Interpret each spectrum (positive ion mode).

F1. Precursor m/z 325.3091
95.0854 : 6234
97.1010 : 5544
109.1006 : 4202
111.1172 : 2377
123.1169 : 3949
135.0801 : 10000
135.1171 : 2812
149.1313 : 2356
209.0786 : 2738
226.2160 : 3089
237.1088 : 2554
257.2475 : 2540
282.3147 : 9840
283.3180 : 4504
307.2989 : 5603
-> C21H41O2+; most likely C21H40O2 as [M+H]+. No structure assigned. Confidence 0.70. Eluted at 2061 s.
Peaks: 95.0854 = C7H11+; 97.1010 = C7H13+; 109.1006 = C8H13+; 111.1172 = C8H15+; 123.1169 = C9H15+; 135.1171 = C10H15+; 149.1313 = C11H17+; 257.2475 = C16H33O2+ (C5H8 lost); 307.2989 = C21H39O+ (H2O lost)

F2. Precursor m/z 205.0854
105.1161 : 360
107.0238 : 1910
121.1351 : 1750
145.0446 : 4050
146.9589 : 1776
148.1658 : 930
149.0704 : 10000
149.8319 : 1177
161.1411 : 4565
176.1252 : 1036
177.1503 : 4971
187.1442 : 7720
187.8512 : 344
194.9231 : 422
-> Ion formula C12H13O3+; adduct and structure open. This scan alone may not settle the call. Some main peaks are unassigned, so the spectrum may be mixed. Eluted at 1944 s.

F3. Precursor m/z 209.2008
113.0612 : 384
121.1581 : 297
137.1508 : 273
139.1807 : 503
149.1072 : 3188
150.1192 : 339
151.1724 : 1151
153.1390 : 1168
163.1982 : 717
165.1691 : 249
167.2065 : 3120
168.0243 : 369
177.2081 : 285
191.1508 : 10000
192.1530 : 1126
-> Ion formula C13H25N2+; adduct and structure open. This scan alone may not settle the call. Some main peaks are unassigned, so the spectrum may be mixed. Eluted at 2125 s.

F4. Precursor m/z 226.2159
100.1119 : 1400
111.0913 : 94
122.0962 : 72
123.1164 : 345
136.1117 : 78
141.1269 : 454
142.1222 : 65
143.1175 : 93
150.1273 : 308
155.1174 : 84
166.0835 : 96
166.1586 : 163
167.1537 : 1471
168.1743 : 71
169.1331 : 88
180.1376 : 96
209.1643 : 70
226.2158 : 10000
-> Ion formula probably C14H28NO+. This scan alone may not settle the call. Confidence 0.68. Eluted at 1954 s.
Peaks: 100.1119 = C6H14N+; 122.0962 = C8H12N+; 123.1164 = C9H15+; 141.1269 = C9H17O+ (C5H11N lost); 142.1222 = C8H16NO+ (C6H12 lost); 166.1586 = C11H20N+ (C3H8O lost); 168.1743 = C11H22N+ (C3H6O lost); 226.2158 = precursor

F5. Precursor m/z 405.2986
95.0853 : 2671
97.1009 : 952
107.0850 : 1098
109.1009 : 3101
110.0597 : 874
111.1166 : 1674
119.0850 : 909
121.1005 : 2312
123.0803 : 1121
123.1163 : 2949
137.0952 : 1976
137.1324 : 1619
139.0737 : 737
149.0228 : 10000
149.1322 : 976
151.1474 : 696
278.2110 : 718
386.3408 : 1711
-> Ion formula probably C25H41O4+. Confidence 0.87. Eluted at 2065 s.
Peaks: 95.0853 = C7H11+; 97.1009 = C7H13+; 107.0850 = C8H11+; 109.1009 = C8H13+; 111.1166 = C8H15+; 119.0850 = C9H11+; 121.1005 = C9H13+; 123.0803 = C8H11O+; 123.1163 = C9H15+; 137.0952 = C9H13O+; 137.1324 = C10H17+; 149.0228 = C8H5O3+; 149.1322 = C11H17+; 151.1474 = C11H19+

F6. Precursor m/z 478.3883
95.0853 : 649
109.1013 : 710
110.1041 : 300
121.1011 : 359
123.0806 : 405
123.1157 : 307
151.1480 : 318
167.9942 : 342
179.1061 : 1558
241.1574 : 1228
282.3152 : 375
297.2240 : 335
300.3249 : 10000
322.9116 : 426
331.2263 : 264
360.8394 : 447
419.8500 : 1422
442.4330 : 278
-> Ion formula probably C29H52NO4+. Confidence 0.68. Eluted at 2163 s.
Peaks: 95.0853 = C7H11+; 109.1013 = C8H13+; 123.0806 = C8H11O+; 179.1061 = C11H15O2+; 241.1574 = C17H21O+; 300.3249 = C19H42NO+

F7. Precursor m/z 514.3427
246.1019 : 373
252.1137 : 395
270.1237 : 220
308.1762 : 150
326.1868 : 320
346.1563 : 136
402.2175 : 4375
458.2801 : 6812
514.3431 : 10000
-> Mass differences fit C4H8 to 458.2801. Formula candidates: C31H49NO3P+, score 0.16. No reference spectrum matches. Eluted at 2176 s.

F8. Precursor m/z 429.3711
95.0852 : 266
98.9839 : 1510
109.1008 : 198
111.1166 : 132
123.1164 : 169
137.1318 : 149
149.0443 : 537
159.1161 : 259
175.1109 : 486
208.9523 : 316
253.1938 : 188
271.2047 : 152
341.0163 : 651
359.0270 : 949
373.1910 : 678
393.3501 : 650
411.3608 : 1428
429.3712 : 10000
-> C29H49O2+; most likely C29H48O2 as [M+H]+. No structure assigned. Eluted at 2173 s.

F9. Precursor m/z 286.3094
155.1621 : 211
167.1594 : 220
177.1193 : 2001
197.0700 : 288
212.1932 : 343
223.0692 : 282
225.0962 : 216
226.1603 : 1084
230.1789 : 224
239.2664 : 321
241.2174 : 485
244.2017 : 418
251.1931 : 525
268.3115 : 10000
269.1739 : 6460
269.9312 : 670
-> Ion formula probably C18H40NO+. Some main peaks are unassigned, so the spectrum may be mixed. Eluted at 1920 s.

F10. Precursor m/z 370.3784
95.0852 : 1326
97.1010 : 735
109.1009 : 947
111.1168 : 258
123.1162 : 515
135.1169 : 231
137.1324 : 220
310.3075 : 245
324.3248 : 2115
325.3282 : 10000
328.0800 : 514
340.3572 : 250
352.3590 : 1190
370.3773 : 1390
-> By mass alone: 123.1162 C9H15+, 109.1009 C8H13+, 97.1010 C7H13+, 95.0852 C7H11+. No confident formula. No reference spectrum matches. Eluted at 2098 s.

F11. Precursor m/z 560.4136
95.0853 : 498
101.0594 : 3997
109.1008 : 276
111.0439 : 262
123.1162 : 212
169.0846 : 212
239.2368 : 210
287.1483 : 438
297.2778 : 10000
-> Formula candidates: C30H58NO8+, score 0.77. Assuming C30H58NO8+: peaks explained: 297.2778 C19H37O2+, 287.1483 C14H23O6+, 101.0594 C5H9O2+, 95.0853 C7H11+. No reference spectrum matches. Eluted at 2048 s.

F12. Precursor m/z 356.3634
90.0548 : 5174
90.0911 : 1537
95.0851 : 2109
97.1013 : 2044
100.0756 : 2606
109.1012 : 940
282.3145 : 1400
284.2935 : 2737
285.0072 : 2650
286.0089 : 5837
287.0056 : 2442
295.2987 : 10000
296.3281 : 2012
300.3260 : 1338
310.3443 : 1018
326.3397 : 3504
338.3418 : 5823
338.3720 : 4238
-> By mass alone: 109.1012 C8H13+, 100.0756 C5H10NO+, 97.1013 C7H13+, 95.0851 C7H11+, 90.0911 C4H12NO+, 90.0548 C3H8NO2+. No confident formula. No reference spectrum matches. Eluted at 1910 s.

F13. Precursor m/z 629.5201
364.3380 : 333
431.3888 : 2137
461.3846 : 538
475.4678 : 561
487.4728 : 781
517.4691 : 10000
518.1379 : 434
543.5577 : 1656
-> Reads as inorganic or metal-containing ion. This scan alone may not settle the call. Confidence 0.77. Eluted at 2054 s.

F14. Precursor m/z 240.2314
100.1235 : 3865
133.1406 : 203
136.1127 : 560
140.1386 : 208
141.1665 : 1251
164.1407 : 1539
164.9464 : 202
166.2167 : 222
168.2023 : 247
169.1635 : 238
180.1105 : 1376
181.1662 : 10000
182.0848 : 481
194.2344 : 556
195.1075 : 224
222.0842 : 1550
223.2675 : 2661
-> Ion formula probably C15H30NO+. Some main peaks are unassigned, so the spectrum may be mixed. Eluted at 1972 s.

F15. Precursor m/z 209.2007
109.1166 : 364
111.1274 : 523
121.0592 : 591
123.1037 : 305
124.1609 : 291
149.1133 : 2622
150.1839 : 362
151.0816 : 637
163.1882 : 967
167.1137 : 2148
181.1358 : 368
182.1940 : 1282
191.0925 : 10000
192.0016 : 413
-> Ion formula C13H25N2+; adduct and structure open. This scan alone may not settle the call. Some main peaks are unassigned, so the spectrum may be mixed. Eluted at 1971 s.

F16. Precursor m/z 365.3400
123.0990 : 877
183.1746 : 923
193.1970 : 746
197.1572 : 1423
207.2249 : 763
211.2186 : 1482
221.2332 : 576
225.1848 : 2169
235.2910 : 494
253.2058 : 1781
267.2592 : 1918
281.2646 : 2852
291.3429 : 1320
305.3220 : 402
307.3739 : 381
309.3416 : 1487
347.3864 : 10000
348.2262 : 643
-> Ion formula C24H45O2+; adduct and structure open. This scan alone may not settle the call. Some main peaks are unassigned, so the spectrum may be mixed. Eluted at 2133 s.

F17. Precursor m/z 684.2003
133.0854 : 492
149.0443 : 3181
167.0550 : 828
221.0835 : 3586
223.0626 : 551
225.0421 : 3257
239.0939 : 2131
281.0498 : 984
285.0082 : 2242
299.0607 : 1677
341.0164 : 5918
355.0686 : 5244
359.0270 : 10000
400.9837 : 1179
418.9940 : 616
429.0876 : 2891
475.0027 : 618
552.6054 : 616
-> Reads as siloxane background ion. Confidence 0.95. Eluted at 2064 s.

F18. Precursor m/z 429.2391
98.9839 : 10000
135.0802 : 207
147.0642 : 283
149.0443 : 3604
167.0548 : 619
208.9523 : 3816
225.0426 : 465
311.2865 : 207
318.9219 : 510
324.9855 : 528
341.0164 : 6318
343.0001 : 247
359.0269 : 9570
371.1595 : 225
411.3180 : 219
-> Reads as siloxane background ion. Confidence 0.95. Eluted at 1935 s.

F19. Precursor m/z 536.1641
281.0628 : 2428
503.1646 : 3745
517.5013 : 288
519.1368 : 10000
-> Reads as siloxane background ion. This scan alone may not settle the call. Confidence 0.93. Eluted at 1878 s.

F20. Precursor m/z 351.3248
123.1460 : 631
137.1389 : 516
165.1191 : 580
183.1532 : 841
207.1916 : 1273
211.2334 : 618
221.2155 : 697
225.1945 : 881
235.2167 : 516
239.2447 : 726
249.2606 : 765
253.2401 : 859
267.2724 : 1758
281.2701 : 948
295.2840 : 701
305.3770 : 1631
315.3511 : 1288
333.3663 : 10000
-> Ion formula C23H43O2+; adduct and structure open. This scan alone may not settle the call. Some main peaks are unassigned, so the spectrum may be mixed. Eluted at 2002 s.

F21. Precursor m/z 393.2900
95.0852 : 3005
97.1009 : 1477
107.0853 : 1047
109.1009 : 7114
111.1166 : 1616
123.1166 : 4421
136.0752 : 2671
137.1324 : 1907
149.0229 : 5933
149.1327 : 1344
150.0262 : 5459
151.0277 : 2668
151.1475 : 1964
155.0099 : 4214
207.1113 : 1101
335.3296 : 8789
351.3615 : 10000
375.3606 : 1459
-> By mass alone: 151.1475 C11H19+, 149.1327 C11H17+, 137.1324 C10H17+, 123.1166 C9H15+, 111.1166 C8H15+, 109.1009 C8H13+, 107.0853 C8H11+, 97.1009 C7H13+, 95.0852 C7H11+. No confident formula. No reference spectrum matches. Eluted at 1926 s.

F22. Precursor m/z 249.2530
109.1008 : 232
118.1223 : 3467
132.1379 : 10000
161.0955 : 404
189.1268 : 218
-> By mass alone: 132.1379 C7H18NO+, 118.1223 C6H16NO+. No confident formula. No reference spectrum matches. Eluted at 1962 s.

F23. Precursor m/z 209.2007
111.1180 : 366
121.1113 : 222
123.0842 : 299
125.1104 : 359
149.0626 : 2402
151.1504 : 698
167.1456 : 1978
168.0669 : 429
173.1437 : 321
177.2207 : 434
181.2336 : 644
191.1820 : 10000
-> Ion formula C13H25N2+; adduct and structure open. This scan alone may not settle the call. Some main peaks are unassigned, so the spectrum may be mixed. Eluted at 2041 s.

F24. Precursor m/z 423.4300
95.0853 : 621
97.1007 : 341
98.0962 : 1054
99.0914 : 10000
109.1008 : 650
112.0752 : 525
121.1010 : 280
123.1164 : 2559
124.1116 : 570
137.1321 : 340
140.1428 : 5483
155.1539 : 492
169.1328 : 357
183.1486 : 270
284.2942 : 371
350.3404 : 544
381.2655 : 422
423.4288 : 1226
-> C27H55N2O+; most likely C27H54N2O as [M+H]+. No structure assigned. Confidence 0.82. Eluted at 2083 s.
Candidates for C27H54N2O [M+H]+, with the chance of each: 0.46 N-(2,2,6,6-tetramethylpiperidin-4-yl)octadecanamide, CCCCCCCCCCCCCCCCCC(=O)NC1CC(C)(C)NC(C)(C)C1; 0.54 not listed
Peaks: 95.0853 = C7H11+; 98.0962 = C6H12N+; 99.0914 = C5H11N2+; 109.1008 = C8H13+; 112.0752 = C6H10NO+; 123.1164 = C9H15+; 124.1116 = C8H14N+; 140.1428 = C9H18N+; 155.1539 = C9H19N2+; 350.3404 = C23H44NO+ (C4H11N lost); 423.4288 = precursor

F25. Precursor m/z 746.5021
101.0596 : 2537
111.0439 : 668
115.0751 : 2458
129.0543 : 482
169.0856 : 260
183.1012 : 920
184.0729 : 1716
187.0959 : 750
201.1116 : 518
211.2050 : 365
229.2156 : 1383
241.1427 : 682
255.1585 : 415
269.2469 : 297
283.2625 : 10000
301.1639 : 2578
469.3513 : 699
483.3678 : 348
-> By mass alone: 115.0751 C6H11O2+, 111.0439 C6H7O2+, 101.0596 C5H9O2+. Formula candidates: C39H72NO12+, score 0.43. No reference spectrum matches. Eluted at 1854 s.

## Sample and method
Source: Homo sapiens
Instrument: LTQ Orbitrap Velos
Method: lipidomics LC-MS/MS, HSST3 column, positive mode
Material: primary lung fibroblasts
Time: 0 h
Treatment: icMERS-CoV infection
Data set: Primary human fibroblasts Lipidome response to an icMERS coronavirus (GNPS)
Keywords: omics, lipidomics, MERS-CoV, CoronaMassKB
